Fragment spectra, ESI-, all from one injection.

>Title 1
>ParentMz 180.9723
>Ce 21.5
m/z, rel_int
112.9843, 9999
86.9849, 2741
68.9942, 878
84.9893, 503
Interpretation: Likely inorganic or metal-containing ion. Confidence 0.80. It comes off at 36.7 min.

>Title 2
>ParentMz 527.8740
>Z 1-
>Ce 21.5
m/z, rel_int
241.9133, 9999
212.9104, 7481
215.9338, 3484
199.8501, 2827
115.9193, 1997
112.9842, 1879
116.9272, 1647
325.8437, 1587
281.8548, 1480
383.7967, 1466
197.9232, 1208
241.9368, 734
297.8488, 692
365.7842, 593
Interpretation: Likely inorganic or metal-containing ion. Confidence 0.80. It comes off at 36.7 min.

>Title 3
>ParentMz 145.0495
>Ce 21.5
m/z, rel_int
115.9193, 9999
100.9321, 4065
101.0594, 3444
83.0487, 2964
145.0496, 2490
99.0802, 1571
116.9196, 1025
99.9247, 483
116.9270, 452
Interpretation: Likely inorganic or metal-containing ion. A better scan would help confirm this. Confidence 0.78. The spectrum may be mixed. It comes off at 36.8 min.

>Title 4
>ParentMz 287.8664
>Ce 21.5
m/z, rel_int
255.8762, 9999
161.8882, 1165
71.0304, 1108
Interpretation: Likely inorganic or metal-containing ion. A better scan would help confirm this. Confidence 0.78. It comes off at 36.8 min.

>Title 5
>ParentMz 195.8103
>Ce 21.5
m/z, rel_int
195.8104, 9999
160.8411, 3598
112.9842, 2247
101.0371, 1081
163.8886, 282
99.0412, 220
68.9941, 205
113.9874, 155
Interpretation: Likely inorganic or metal-containing ion. Confidence 0.80. It comes off at 36.7 min.

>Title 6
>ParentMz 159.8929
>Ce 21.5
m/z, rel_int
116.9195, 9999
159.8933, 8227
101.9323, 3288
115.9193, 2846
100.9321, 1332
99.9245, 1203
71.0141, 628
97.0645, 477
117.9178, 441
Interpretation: Likely inorganic or metal-containing ion. Confidence 0.80. The spectrum may be mixed. It comes off at 36.8 min.

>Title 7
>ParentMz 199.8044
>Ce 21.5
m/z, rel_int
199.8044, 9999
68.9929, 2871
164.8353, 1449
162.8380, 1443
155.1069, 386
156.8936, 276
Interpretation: Likely inorganic or metal-containing ion. A better scan would help confirm this. Confidence 0.78. It comes off at 36.8 min.

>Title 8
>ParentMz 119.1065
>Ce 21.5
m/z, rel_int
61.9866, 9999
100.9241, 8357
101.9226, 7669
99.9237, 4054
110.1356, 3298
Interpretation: Likely inorganic or metal-containing ion. A better scan would help confirm this. Confidence 0.78. The spectrum may be mixed. It comes off at 36.7 min.

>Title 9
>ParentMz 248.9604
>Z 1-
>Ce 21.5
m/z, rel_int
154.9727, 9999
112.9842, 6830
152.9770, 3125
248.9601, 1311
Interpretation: Likely inorganic or metal-containing ion. Confidence 0.80. It comes off at 36.8 min.

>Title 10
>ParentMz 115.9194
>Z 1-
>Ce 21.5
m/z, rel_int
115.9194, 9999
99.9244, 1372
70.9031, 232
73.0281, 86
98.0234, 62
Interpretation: Likely inorganic or metal-containing ion. Confidence 0.80. It comes off at 36.7 min.

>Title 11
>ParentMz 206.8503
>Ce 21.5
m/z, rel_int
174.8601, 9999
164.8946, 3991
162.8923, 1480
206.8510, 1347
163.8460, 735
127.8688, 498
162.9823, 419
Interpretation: Likely inorganic or metal-containing ion. Confidence 0.80. The spectrum may be mixed. It comes off at 36.7 min.

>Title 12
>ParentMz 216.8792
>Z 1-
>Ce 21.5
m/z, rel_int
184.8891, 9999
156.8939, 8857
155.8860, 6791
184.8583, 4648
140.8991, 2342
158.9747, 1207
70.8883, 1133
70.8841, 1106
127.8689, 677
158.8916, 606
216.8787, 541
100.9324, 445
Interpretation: Likely inorganic or metal-containing ion. Confidence 0.80. It comes off at 36.8 min.

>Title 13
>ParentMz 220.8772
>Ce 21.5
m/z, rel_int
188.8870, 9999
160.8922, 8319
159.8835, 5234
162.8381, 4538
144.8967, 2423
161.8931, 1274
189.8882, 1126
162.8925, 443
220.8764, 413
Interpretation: Likely inorganic or metal-containing ion. Confidence 0.80. It comes off at 36.7 min.

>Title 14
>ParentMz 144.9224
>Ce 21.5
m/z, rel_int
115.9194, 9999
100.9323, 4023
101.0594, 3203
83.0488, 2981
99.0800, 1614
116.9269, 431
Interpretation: Likely inorganic or metal-containing ion. Confidence 0.80. It comes off at 36.8 min.

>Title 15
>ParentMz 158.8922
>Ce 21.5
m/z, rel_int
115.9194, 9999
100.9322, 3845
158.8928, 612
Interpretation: Likely inorganic or metal-containing ion. Confidence 0.80. The spectrum may be mixed. It comes off at 36.7 min.

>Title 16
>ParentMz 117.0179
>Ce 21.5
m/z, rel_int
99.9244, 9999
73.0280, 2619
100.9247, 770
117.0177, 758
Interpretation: Likely inorganic or metal-containing ion. Confidence 0.80. The spectrum may be mixed. It comes off at 36.7 min.

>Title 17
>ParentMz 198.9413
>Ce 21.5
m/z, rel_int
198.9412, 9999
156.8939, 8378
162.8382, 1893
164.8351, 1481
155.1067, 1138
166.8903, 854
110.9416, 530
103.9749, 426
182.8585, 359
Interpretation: Likely inorganic or metal-containing ion. Confidence 0.80. It comes off at 36.7 min.

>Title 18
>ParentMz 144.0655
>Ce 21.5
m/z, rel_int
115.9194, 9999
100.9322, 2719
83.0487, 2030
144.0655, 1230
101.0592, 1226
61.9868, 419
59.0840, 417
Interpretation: Likely inorganic or metal-containing ion. Confidence 0.80. It comes off at 36.7 min.

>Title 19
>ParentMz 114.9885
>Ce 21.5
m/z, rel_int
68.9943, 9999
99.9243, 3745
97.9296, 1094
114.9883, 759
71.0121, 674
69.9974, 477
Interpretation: Likely inorganic or metal-containing ion. A better scan would help confirm this. Confidence 0.78. The spectrum may be mixed. It comes off at 36.8 min.

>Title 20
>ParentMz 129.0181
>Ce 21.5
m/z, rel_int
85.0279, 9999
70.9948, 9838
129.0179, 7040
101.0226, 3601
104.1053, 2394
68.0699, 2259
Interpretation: Precursor loses CO to 101.0226, CO2 to 85.0279. Formula: undetermined. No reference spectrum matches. The spectrum may be mixed. It comes off at 36.7 min.

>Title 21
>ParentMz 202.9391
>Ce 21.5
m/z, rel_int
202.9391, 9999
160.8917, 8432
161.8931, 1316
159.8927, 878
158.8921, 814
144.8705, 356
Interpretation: Likely inorganic or metal-containing ion. Confidence 0.80. It comes off at 36.8 min.

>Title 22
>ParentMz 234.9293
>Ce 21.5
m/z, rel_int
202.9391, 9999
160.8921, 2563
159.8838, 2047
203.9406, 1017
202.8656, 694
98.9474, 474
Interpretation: Likely inorganic or metal-containing ion. Confidence 0.80. It comes off at 36.8 min.

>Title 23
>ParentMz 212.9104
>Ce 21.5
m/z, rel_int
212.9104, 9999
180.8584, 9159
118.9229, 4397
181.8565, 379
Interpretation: Likely inorganic or metal-containing ion. Confidence 0.80. It comes off at 36.7 min.

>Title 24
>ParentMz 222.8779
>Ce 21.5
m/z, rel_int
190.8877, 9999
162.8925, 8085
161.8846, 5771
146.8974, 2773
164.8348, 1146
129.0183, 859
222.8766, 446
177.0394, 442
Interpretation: Likely inorganic or metal-containing ion. Confidence 0.80. It comes off at 36.8 min.

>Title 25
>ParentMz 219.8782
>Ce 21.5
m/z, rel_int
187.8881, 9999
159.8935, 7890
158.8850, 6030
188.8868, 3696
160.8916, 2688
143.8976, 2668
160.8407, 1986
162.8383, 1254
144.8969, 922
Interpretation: Likely inorganic or metal-containing ion. Confidence 0.80. It comes off at 36.7 min.

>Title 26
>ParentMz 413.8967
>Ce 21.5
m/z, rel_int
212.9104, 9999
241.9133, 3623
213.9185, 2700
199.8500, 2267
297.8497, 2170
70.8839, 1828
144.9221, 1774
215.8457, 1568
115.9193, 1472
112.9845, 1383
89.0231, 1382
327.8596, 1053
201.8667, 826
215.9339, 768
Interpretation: Likely inorganic or metal-containing ion. Confidence 0.80. It comes off at 36.8 min.

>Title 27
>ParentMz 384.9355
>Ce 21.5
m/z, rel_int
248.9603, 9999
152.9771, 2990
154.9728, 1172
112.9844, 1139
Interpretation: Likely inorganic or metal-containing ion. Confidence 0.80. It comes off at 36.7 min.

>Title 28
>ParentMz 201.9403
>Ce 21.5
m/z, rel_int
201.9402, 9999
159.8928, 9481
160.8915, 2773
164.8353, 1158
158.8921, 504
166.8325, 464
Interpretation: Likely inorganic or metal-containing ion. Confidence 0.80. It comes off at 36.7 min.

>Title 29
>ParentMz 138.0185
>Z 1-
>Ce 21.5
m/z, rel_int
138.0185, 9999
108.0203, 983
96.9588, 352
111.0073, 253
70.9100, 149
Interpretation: Likely inorganic or metal-containing ion. A better scan would help confirm this. Confidence 0.78. It comes off at 36.7 min.

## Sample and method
Organism: Solanum lycopersicum
Mass spectrometer: Thermo Q Exactive Plus Orbitrap
Preparation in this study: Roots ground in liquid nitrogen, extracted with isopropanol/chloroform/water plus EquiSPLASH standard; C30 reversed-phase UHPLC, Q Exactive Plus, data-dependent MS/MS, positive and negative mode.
Method: C30 reversed phase, negative mode
Strain: Moneymaker
Extract: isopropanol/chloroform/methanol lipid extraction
Material: roots
Treatment: control (no waterlogging)
Study: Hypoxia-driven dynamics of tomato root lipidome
